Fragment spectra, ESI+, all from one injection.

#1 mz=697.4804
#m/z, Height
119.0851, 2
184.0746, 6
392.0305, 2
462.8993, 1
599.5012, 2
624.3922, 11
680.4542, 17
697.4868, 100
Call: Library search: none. No formula scored well. Mass differences fit NH3 to 680.4542. Low-mass fragments fit 119.0851 C9H11+. RT 17.0 min.

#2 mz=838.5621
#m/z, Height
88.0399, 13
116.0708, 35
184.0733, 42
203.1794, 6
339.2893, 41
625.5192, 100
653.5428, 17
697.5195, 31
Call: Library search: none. No formula scored well. Low-mass fragments fit 116.0708 C5H10NO2+, 88.0399 C3H6NO2+. RT 17.1 min.

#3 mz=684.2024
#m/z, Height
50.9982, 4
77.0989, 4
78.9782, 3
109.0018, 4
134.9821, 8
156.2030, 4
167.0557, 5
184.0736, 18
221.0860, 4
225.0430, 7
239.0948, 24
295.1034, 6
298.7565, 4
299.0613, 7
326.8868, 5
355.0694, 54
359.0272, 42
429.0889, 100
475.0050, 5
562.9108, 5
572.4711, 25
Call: Reads as siloxane background ion. RT 17.1 min.

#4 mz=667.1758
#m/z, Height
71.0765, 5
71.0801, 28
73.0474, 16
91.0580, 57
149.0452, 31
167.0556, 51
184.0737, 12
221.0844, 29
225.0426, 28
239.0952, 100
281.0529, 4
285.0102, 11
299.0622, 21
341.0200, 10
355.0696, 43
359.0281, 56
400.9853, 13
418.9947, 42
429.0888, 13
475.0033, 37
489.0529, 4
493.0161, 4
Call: Reads as siloxane background ion. RT 17.1 min.

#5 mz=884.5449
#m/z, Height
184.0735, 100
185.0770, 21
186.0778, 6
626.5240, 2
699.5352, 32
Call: Ion formula probably C48H80NNaO10P+. This ion alone may not settle the call. RT 17.2 min.

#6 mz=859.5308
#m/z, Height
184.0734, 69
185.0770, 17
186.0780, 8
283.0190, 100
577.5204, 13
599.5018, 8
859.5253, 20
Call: Likely the lipid PS 40:6 (C46H78NO10P, [M+Na]+). The selected precursor is its M+1 isotope peak. RT 17.2 min.

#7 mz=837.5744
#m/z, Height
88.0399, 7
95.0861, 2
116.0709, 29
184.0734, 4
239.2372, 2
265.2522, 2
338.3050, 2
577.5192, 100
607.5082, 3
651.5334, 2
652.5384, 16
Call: Ion formula probably C46H82N2O9P+. This ion alone may not settle the call. RT 17.2 min.
Peaks:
  577.5192 = C37H69O4+
  116.0709 = C5H10NO2+
  88.0399 = C3H6NO2+

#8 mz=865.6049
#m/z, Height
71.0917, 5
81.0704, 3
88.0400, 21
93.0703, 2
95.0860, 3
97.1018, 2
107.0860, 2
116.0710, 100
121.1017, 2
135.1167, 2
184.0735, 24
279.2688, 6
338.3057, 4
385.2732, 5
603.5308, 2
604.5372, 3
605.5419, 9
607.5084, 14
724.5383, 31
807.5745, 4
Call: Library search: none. No formula scored well. Low-mass fragments fit 116.0710 C5H10NO2+, 88.0400 C3H6NO2+. RT 17.2 min.

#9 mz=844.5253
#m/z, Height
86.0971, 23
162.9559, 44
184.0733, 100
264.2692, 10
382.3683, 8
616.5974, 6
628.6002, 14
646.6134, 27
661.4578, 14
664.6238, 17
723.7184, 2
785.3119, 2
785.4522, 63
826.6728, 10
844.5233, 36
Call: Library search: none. No formula scored well. Mass differences fit C3H9N to 785.4522. Low-mass fragments fit 86.0971 C5H12N+. RT 17.3 min.

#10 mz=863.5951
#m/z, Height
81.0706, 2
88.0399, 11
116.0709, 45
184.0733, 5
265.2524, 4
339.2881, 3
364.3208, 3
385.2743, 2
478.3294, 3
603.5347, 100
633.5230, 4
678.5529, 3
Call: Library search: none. No formula scored well. Low-mass fragments fit 116.0709 C5H10NO2+, 88.0399 C3H6NO2+. RT 17.3 min.

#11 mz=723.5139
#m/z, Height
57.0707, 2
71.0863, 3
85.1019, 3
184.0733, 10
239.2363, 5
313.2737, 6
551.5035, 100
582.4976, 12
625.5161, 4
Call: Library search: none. Ranked ion formulas (unconfirmed): C40H71N2O9+ (90% of fragment height). RT 17.3 min.

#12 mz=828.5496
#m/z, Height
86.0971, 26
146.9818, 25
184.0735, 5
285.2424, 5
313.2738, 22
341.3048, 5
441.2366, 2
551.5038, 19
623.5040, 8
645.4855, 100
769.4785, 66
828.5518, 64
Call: Ion C46H80NNaO8P+, likely [M+Na]+ of C46H80NO8P; structure open. Class: Glycerophospholipids. RT 17.3 min.
Peaks:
  828.5518 = C46H80NNaO8P+ precursor
  769.4785 = C43H71NaO8P+ loss of C3H9N
  623.5040 = C41H67O4+
  551.5038 = C35H67O4+
  341.3048 = C21H41O3+
  313.2738 = C19H37O3+
  285.2424 = C17H33O3+
  146.9818 = C2H5NaO4P+
  86.0971 = C5H12N+

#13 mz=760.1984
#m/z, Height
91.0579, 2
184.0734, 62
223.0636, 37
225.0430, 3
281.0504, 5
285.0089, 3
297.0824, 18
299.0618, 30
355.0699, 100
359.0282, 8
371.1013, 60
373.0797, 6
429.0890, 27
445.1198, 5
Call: Reads as siloxane background ion. This scan alone may not settle the call. RT 17.3 min.

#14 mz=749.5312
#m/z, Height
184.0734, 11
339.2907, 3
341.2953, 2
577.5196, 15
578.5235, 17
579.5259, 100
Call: Ion C40H78O10P+, likely [M+H]+ of C40H77O10P; structure open. Class: Glycerophospholipids. RT 17.3 min.
Peaks:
  577.5196 = C37H69O4+ loss of C3H9O6P

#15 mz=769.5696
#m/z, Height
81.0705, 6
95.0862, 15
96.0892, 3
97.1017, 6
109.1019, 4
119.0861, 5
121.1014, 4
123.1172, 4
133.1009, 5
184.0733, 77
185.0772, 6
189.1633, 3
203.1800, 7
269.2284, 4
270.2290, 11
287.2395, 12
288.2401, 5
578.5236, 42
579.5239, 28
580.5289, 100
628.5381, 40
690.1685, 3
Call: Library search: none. No formula scored well. Low-mass fragments fit 97.1017 C7H13+, 95.0862 C7H11+, 81.0705 C6H9+. RT 17.4 min.

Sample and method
Sample origin: Mus musculus
Acquired on: Q Exactive
Genotype: wild type
Material: whole brain
Extract: chloroform lipid extract, 3x diluted
Data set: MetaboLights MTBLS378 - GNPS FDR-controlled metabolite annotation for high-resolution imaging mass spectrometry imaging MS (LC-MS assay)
